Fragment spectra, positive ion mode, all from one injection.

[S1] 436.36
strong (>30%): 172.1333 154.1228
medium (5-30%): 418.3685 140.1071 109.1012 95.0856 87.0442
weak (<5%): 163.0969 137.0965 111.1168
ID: By mass alone: 172.1333 C9H18NO2+, 154.1228 C9H16NO+, 140.1071 C8H14NO+, 109.1012 C8H13+, 95.0856 C7H11+, 87.0442 C4H7O2+. RT 11.4 min.

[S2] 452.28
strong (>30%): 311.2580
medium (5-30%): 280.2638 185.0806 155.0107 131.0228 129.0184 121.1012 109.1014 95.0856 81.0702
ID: By mass alone: 129.0184 C5H5O4+, 121.1012 C9H13+, 109.1014 C8H13+, 95.0856 C7H11+, 81.0702 C6H9+. RT 9.8 min.

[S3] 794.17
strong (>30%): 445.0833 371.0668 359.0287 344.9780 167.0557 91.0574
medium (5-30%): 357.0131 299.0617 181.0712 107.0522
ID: Not annotated. RT 11.7 min.

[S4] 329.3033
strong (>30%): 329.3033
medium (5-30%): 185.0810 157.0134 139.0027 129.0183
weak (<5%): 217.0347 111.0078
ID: By mass alone: 129.0183 C5H5O4+, 111.0078 C5H3O3+. RT 9.9 min.

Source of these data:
Source given for the study: environmental samples
Mass spectrometer: Q Exactive
Preparation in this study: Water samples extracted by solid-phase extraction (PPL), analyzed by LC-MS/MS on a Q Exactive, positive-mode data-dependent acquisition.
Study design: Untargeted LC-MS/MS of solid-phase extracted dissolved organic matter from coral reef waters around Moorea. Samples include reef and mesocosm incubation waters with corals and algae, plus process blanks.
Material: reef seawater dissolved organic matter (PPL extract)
Extract: solid-phase extraction (PPL)
Setting: coral reef, Moorea
Dataset: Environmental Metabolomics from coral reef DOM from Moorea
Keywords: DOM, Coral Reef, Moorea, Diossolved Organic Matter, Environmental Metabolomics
